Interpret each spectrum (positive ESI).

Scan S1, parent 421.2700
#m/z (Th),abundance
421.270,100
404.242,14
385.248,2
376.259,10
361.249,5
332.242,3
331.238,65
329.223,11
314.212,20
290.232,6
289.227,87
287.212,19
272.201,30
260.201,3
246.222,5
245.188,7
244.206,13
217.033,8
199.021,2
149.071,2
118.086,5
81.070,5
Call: Best ion formula, uncertain: C23H37N2O5+. Confidence 0.77. RT 284 s.
Peak assignments: 81.070 C6H9+; 118.086 C5H12NO2+; 244.206 C17H26N+; 246.222 C17H28N+; 272.201 C18H26NO+; 287.212 C18H27N2O+; 289.227 C18H29N2O+; 314.212 C20H28NO2+; 329.223 C20H29N2O2+ (C3H8O3 lost); 331.238 C20H31N2O2+ (C3H6O3 lost); 361.249 C21H33N2O3+ (C2H4O2 lost); 404.242 C23H34NO5+ (NH3 lost); 421.270 C23H37N2O5+ (precursor)

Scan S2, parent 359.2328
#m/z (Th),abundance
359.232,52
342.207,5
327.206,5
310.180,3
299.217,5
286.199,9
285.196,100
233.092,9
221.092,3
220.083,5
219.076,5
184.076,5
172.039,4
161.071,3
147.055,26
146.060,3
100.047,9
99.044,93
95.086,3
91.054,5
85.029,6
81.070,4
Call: Ion C21H31N2O3+, likely [M+H]+ of C21H30N2O3; structure open. Confidence 0.77. RT 298 s.
Peak assignments: 85.029 C4H5O2+; 91.054 C7H7+; 99.044 C5H7O2+; 147.055 C8H7N2O+; 184.076 C12H10NO+; 219.076 C11H11N2O3+; 233.092 C12H13N2O3+; 285.196 C18H25N2O+ (C3H6O2 lost); 327.206 C20H27N2O2+ (CH4O lost); 342.207 C21H28NO3+ (NH3 lost); 359.232 C21H31N2O3+ (precursor)

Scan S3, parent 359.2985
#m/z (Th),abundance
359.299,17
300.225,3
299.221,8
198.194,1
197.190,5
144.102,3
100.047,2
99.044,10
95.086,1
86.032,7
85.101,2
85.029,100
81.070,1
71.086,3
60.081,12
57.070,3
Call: Ion formula C20H40NO4+; adduct and structure open. Class: Fatty Acyls. The selected precursor is its M+1 isotope peak. Confidence 0.98. RT 293 s.

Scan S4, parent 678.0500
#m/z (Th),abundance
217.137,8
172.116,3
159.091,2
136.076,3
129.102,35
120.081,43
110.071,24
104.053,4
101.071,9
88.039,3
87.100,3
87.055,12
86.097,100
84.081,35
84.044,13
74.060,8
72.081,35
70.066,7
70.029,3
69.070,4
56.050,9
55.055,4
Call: By mass alone: 120.081 C8H10N+, 110.071 C5H8N3+, 101.071 C4H9N2O+, 87.055 C3H7N2O+, 86.097 C5H12N+, 84.081 C5H10N+, 84.044 C4H6NO+, 74.060 C3H8NO+, 72.081 C4H10N+, 70.066 C4H8N+, 56.050 C3H6N+. RT 273 s.

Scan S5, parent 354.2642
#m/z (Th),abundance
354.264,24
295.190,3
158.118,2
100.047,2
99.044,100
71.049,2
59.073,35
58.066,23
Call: Best ion formula, uncertain: C20H36NO4+. Confidence 0.79. RT 278 s.
Peak assignments: 58.066 C3H8N+; 99.044 C5H7O2+; 354.264 C20H36NO4+ (precursor)

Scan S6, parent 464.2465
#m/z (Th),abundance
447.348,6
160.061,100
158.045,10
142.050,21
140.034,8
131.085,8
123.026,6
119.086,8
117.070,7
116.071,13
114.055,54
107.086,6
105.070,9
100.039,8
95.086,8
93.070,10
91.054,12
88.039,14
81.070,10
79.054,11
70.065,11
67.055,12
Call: Tentative formulas, best first: C25H38NO5S+, score 0.81. The first would be C25H37NO5S as [M+H]+. Assuming C25H38NO5S+: fragment formulas: 160.061 C6H10NO4+, 158.045 C6H8NO4+, 142.050 C6H8NO3+, 140.034 C6H6NO3+, 131.085 C10H11+, 123.026 C7H7S+, 119.086 C9H11+, 117.070 C9H9+, 116.071 C5H10NO2+, 114.055 C5H8NO2+, 107.086 C8H11+, 105.070 C8H9+, 100.039 C4H6NO2+, 95.086 C7H11+, 93.070 C7H9+, 91.054 C7H7+, 88.039 C3H6NO2+, 81.070 C6H9+, 79.054 C6H7+, 70.065 C4H8N+, 67.055 C5H7+. RT 278 s.

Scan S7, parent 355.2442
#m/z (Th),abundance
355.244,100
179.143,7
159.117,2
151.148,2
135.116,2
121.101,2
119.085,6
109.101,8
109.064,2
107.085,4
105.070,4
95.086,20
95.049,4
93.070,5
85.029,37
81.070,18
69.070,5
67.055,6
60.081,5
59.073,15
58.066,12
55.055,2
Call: By mass alone: 159.117 C12H15+, 151.148 C11H19+, 135.116 C10H15+, 121.101 C9H13+, 119.085 C9H11+, 109.101 C8H13+, 107.085 C8H11+, 105.070 C8H9+, 95.086 C7H11+, 93.070 C7H9+, 85.029 C4H5O2+, 81.070 C6H9+, 69.070 C5H9+, 67.055 C5H7+, 60.081 C3H10N+, 58.066 C3H8N+, 55.055 C4H7+. RT 265 s.

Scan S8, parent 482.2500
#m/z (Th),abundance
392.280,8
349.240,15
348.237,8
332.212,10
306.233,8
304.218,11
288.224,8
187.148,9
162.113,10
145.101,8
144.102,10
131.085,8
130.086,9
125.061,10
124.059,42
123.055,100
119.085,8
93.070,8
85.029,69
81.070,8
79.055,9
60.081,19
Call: By mass alone: 145.101 C11H13+, 144.102 C7H14NO2+, 131.085 C10H11+, 119.085 C9H11+, 93.070 C7H9+, 85.029 C4H5O2+, 81.070 C6H9+, 79.055 C6H7+, 60.081 C3H10N+. RT 263 s.

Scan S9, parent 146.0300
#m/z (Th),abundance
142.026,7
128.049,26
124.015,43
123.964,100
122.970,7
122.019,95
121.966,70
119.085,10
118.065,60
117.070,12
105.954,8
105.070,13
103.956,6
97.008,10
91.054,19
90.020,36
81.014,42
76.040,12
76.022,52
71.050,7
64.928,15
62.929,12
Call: By mass alone: 76.040 C2H6NO2+. RT 270 s.

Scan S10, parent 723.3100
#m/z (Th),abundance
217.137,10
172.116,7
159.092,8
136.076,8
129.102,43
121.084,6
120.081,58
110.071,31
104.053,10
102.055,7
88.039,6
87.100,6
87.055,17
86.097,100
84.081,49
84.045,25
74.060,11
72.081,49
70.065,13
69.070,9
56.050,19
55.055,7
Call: Tentative formulas, best first: C35H47N8O5S2+, score 0.15. By mass alone: 159.092 C10H11N2+, 136.076 C8H10NO+, 120.081 C8H10N+, 102.055 C4H8NO2+, 88.039 C3H6NO2+, 87.055 C3H7N2O+, 86.097 C5H12N+, 84.081 C5H10N+, 84.045 C4H6NO+, 74.060 C3H8NO+, 72.081 C4H10N+, 70.065 C4H8N+, 69.070 C5H9+, 56.050 C3H6N+, 55.055 C4H7+. RT 266 s.

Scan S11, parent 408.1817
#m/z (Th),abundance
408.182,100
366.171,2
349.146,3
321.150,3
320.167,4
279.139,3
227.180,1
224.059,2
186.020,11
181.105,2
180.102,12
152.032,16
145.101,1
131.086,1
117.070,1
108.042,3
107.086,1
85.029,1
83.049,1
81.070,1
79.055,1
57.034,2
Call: Ion C19H31NNaO5S+, likely [M+Na]+ of C19H31NO5S; structure open. This ion alone may not settle the call. Confidence 0.71. RT 269 s.
Peak assignments: 57.034 C3H5O+; 79.055 C6H7+; 81.070 C6H9+; 83.049 C5H7O+; 85.029 C4H5O2+; 107.086 C8H11+; 108.042 C4H7NNaO+; 117.070 C9H9+; 131.086 C10H11+; 145.101 C11H13+; 152.032 C5H7NNaO3+; 180.102 C10H14NO2+; 186.020 C5H9NNaO3S+; 224.059 C7H14NO5S+; 227.180 C17H23+; 279.139 C14H24NaO2S+; 321.150 C16H26NaO3S+ (C3H5NO2 lost); 366.171 C17H29NNaO4S+ (C2H2O lost); 408.182 C19H31NNaO5S+ (precursor)

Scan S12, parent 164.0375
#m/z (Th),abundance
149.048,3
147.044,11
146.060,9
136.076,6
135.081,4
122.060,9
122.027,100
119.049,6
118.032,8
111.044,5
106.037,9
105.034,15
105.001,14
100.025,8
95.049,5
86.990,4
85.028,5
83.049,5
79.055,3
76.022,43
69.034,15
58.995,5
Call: [M+H]+ of C5H9NO3S; a weak lead is N-acetyl-l-cysteine, CC(=O)NC(CS)C(=O)O or something close to it. Confidence 0.68. RT 289 s.
Chance of each structure for C5H9NO3S [M+H]+: N-acetyl-l-cysteine, CC(=O)NC(CS)C(=O)O 0.29; not listed 0.71
Peak assignments: 58.995 C2H3S+; 69.034 C4H5O+ (CH5NO2S lost); 76.022 C2H6NS+ (C3H4O3 lost); 83.049 C5H7O+ (H3NO2S lost); 85.028 C4H5O2+ (CH5NOS lost); 86.990 C3H3OS+ (C2H7NO2 lost); 105.001 C3H5O2S+ (C2H5NO lost); 118.032 C4H8NOS+ (CH2O2 lost); 122.027 C3H8NO2S+ (C2H2O lost)

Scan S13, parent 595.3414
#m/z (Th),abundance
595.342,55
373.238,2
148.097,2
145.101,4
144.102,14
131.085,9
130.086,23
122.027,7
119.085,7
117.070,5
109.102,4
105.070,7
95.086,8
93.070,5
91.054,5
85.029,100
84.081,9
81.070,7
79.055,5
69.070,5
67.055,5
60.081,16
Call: Tentative formulas, best first: C31H51N2O7S+, score 0.09. By mass alone: 144.102 C7H14NO2+, 131.085 C10H11+, 119.085 C9H11+, 105.070 C8H9+, 95.086 C7H11+, 93.070 C7H9+, 91.054 C7H7+, 85.029 C4H5O2+, 84.081 C5H10N+, 81.070 C6H9+, 69.070 C5H9+, 60.081 C3H10N+. RT 288 s.

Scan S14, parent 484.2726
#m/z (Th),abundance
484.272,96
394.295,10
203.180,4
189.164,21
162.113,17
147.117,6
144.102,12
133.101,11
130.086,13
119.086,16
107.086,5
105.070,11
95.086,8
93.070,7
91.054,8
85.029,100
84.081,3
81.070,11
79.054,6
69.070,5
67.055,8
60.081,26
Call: Tentative formulas, best first: C25H42NO6S+, score 0.81; C21H42NO11+, score 0.11. Assuming C25H42NO6S+: fragments: 394.295 C23H40NO4+, 189.164 C14H21+, 162.113 C7H16NO3+, 147.117 C11H15+, 144.102 C7H14NO2+, 133.101 C10H13+, 130.086 C6H12NO2+, 119.086 C9H11+, 107.086 C8H11+, 105.070 C8H9+, 95.086 C7H11+, 93.070 C7H9+, 91.054 C7H7+, 85.029 C4H5O2+, 81.070 C6H9+, 79.054 C6H7+, 69.070 C5H9+, 67.055 C5H7+, 60.081 C3H10N+. RT 278 s.

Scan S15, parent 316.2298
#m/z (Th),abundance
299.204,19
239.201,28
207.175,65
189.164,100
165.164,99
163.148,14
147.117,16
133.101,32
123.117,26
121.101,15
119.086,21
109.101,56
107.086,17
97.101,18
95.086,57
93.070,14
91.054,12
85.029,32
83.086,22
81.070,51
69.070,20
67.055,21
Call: Tentative formulas, best first: C17H34NO2S+, score 0.87. The first would be C17H33NO2S as [M+H]+. Assuming C17H34NO2S+: peaks explained: 299.204 C17H31O2S+, 239.201 C15H27O2+, 207.175 C14H23O+, 189.164 C14H21+, 165.164 C12H21+, 163.148 C12H19+, 147.117 C11H15+, 133.101 C10H13+, 123.117 C9H15+, 121.101 C9H13+, 119.086 C9H11+, 109.101 C8H13+, 107.086 C8H11+, 97.101 C7H13+, 95.086 C7H11+, 93.070 C7H9+, 91.054 C7H7+, 85.029 C4H5O2+, 83.086 C6H11+, 81.070 C6H9+, 69.070 C5H9+, 67.055 C5H7+. Precursor loses NH3 to 299.204. RT 295 s.

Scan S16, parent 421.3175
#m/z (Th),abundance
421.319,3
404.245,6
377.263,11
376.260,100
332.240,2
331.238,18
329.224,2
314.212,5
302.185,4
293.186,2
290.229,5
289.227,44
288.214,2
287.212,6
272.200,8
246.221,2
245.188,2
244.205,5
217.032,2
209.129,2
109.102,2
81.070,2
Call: Tentative formulas, best first: C23H41N4O3+, score 0.17. Precursor loses C2H7N to 376.260. RT 282 s.

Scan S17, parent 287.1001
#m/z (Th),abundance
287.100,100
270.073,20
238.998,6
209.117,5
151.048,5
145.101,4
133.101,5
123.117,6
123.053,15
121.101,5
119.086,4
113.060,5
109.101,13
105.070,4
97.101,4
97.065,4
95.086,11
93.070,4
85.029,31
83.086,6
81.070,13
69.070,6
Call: Best ion formula, uncertain: C13H16N2NaO4+. Confidence 0.53. RT 273 s.
Peak assignments: 69.070 C5H9+; 81.070 C6H9+; 83.086 C6H11+; 85.029 C4H5O2+; 93.070 C7H9+; 95.086 C7H11+; 97.065 C6H9O+; 97.101 C7H13+; 105.070 C8H9+; 109.101 C8H13+; 113.060 C6H9O2+; 119.086 C9H11+; 121.101 C9H13+; 123.053 C4H8N2NaO+; 123.117 C9H15+; 133.101 C10H13+; 145.101 C11H13+; 151.048 C5H8N2NaO2+; 270.073 C13H13NNaO4+ (NH3 lost); 287.100 C13H16N2NaO4+ (precursor)

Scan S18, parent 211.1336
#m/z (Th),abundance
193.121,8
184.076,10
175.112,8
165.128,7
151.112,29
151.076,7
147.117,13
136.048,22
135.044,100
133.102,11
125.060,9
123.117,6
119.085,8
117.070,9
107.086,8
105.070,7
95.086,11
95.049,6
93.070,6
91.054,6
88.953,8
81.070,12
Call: Ion C12H19O3+, likely [M+H]+ of C12H18O3; structure open. Some main peaks are unassigned, so the spectrum may be mixed. RT 287 s.

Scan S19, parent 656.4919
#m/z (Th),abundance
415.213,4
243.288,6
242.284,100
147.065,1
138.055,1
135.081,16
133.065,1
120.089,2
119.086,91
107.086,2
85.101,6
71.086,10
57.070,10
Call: Tentative formulas, best first: C37H70NO6S+, score 0.46; C40H66NO6+, score 0.18. By mass alone: 119.086 C9H11+, 85.101 C6H13+, 71.086 C5H11+, 57.070 C4H9+. RT 292 s.

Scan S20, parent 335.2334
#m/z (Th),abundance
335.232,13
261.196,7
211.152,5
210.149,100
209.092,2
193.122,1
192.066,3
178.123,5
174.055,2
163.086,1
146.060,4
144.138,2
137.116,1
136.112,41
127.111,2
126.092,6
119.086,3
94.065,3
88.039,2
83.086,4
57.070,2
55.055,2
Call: Tentative formulas, best first: C19H31N2O3+, score 0.42. By mass alone: 136.112 C9H14N+, 126.092 C7H12NO+. RT 268 s.

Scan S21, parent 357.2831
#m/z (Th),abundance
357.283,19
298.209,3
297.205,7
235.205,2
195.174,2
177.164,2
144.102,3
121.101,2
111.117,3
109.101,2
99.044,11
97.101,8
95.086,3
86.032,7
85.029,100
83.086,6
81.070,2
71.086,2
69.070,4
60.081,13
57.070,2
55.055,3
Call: By mass alone: 97.101 C7H13+, 85.029 C4H5O2+, 83.086 C6H11+, 60.081 C3H10N+. RT 283 s.

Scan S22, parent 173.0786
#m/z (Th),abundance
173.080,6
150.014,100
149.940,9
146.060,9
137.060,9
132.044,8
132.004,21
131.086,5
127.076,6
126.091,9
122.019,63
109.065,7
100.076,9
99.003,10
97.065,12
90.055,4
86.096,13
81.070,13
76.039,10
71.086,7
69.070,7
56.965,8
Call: By mass alone: 71.086 C5H11+. RT 276 s.

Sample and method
Source: Homo sapiens
Acquired on: Q Exactive
Preparation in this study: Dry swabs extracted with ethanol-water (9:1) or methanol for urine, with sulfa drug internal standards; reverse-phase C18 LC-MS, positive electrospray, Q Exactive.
Material: urine
Extract: methanol
Clinical group: healthy
Method: C18 positive ESI, Q Exactive
Study: Amerindians UrbanizationGradient
